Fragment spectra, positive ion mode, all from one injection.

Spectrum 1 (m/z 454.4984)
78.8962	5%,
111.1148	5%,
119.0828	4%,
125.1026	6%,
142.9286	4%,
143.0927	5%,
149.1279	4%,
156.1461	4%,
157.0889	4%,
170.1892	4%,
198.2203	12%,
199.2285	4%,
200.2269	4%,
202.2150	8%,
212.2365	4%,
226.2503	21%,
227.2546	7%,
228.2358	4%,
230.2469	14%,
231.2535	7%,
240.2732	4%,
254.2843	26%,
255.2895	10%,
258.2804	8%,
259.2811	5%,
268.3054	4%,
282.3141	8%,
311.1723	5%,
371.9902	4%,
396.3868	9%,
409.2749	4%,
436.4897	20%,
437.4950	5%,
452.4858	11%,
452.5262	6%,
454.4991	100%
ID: Composition C30H64NO+; not identified further. This scan alone may not settle the call. RT 10.2 min.

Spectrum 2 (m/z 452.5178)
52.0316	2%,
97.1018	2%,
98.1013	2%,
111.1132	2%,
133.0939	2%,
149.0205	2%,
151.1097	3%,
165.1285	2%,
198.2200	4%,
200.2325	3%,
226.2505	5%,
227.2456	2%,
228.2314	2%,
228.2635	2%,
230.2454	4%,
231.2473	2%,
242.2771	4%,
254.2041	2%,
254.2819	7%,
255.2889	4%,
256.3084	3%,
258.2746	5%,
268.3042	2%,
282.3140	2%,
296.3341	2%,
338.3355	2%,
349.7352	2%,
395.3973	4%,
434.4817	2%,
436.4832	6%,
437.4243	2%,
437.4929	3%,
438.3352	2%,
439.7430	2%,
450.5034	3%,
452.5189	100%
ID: Tentative composition C31H66N+. This scan alone may not settle the call. RT 10.7 min.

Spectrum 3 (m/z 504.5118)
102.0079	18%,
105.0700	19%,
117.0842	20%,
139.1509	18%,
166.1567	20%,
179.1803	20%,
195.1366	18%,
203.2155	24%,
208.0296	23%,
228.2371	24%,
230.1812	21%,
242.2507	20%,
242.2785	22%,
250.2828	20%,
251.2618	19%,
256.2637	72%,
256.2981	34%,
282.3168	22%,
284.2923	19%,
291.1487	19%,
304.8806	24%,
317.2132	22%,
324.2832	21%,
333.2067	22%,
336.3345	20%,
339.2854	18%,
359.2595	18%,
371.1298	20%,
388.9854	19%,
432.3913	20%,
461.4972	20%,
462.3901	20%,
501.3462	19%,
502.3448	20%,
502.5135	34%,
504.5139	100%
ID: Tentative composition C32H67NNaO+. Another ion of the same compound would help confirm this. Much of the strong signal is not assigned to this ion. RT 10.7 min.

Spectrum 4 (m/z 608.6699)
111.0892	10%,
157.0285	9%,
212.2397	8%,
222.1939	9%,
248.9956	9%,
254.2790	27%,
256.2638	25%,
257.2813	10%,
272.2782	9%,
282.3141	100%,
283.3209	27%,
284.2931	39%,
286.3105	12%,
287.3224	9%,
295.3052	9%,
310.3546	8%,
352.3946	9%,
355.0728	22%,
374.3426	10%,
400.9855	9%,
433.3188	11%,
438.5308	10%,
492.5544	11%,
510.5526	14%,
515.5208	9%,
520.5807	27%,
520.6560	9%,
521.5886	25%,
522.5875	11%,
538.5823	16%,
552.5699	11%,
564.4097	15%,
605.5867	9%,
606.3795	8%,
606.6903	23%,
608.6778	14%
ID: Tentative composition C41H86NO+. RT 10.8 min.
Peaks:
- 256.2638 = C16H34NO+
- 282.3141 = C19H40N+
- 284.2931 = C18H38NO+
- 286.3105 = C18H40NO+
- 352.3946 = C24H50N+
- 520.5807 = C36H74N+ loss of C5H12O

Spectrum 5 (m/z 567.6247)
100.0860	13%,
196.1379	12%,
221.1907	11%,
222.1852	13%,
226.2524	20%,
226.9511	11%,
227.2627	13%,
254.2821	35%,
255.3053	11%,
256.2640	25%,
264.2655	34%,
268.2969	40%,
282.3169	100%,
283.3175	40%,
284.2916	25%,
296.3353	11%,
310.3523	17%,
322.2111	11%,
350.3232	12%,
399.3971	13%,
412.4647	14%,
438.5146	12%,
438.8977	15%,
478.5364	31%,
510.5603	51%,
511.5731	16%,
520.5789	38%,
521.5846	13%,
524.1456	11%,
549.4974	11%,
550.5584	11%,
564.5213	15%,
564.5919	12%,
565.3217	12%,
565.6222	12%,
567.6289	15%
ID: Tentative composition C38H80NO+. The selected precursor is its M+1 isotope peak. RT 11.4 min.

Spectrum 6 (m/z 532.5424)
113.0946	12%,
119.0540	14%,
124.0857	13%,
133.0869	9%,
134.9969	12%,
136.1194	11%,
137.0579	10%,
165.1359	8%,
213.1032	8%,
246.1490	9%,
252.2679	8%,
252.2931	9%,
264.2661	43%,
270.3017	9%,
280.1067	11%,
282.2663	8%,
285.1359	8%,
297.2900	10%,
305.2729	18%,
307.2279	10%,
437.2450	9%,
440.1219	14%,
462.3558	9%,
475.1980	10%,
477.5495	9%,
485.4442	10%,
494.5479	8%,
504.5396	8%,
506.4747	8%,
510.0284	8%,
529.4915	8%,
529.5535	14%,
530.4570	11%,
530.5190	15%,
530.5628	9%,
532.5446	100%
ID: Tentative composition C36H70NO+. This scan alone may not settle the call. RT 11.5 min.

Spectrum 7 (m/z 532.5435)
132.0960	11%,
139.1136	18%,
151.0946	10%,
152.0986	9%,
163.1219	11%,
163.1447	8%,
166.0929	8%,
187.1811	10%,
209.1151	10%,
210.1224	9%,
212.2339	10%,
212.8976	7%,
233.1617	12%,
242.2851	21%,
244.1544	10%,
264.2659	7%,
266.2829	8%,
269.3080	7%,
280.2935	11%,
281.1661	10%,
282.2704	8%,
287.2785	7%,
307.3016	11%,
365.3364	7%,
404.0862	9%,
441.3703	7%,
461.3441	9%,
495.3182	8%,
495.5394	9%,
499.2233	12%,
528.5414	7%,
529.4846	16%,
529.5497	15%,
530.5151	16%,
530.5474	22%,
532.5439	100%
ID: Tentative composition C34H71NNaO+. Another ion of the same compound would help confirm this. Much of the strong signal is not assigned to this ion. RT 11.8 min.

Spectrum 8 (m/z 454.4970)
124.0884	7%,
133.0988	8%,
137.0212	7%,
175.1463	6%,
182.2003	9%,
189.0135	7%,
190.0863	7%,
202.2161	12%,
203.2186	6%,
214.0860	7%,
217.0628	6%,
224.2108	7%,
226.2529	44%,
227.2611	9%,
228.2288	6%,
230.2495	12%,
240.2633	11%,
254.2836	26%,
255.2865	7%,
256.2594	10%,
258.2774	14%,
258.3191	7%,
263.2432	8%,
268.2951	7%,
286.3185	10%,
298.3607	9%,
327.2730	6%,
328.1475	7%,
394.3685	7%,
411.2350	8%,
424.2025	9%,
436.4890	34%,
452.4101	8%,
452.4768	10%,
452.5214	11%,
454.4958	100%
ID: Tentative composition C30H64NO+. RT 12.2 min.

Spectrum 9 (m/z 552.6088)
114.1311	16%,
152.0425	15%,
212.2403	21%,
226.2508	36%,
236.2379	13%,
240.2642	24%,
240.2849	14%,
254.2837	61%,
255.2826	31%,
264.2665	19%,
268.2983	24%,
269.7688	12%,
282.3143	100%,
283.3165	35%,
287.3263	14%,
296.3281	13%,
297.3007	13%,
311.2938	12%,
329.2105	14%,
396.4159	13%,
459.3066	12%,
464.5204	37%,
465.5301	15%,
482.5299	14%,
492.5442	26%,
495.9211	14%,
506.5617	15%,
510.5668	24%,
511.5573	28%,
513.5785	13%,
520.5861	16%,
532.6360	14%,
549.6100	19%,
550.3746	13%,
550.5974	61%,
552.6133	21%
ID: Tentative composition C37H78NO+. This scan alone may not settle the call. RT 12.2 min.

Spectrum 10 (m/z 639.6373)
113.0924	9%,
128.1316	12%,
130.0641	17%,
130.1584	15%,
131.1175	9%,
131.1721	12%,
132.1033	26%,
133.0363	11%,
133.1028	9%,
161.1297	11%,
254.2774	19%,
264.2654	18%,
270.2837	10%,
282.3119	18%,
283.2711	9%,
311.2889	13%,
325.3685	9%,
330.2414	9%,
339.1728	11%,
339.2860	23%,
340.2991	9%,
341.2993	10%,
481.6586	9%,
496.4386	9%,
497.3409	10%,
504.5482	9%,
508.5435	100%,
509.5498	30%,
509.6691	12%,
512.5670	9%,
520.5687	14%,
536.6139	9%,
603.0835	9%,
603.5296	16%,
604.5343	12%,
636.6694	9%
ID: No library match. Candidate ion formulas, none certain: C40H83N2O3+, score 0.09. Fragments with one fitting formula: 130.1584 C8H20N+. RT 12.4 min.

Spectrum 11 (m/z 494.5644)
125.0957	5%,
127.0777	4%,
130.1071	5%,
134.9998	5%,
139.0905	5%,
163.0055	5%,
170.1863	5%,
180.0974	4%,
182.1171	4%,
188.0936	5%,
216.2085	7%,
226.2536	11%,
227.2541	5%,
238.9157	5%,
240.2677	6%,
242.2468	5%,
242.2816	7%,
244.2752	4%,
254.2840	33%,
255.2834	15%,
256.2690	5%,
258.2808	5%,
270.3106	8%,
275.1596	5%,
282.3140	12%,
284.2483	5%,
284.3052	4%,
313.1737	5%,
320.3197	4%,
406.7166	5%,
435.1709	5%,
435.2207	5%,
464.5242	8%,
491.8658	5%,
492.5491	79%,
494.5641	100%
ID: Tentative composition C34H72N+. RT 12.5 min.

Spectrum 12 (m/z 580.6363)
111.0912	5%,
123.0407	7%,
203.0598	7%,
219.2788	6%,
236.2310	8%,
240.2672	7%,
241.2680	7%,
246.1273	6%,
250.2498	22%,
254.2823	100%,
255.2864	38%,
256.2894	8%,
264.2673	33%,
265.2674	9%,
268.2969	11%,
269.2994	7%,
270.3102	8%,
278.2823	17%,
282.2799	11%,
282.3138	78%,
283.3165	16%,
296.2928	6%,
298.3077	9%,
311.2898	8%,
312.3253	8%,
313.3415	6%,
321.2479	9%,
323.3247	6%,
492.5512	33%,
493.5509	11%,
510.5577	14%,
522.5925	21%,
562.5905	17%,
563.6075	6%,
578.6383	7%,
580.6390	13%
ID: Tentative composition C39H82NO+. This scan alone may not settle the call. RT 12.8 min.
Peaks:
- 240.2672 = C16H34N+
- 254.2823 = C17H36N+
- 282.3138 = C19H40N+
- 312.3253 = C20H42NO+
- 492.5512 = C34H70N+ loss of C5H12O
- 510.5577 = C34H72NO+ loss of C5H10
- 580.6390 = C39H82NO+ precursor

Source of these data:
Source given for the study: Pseudomonas aeruginosa group
Acquired on: maXis
Study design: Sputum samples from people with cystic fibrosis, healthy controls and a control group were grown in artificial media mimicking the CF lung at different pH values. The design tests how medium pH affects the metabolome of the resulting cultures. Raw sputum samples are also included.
Sample: material: sputum culture in artificial CF medium; setting: pH 8
Data set: WinCF pH Experiments
Accession: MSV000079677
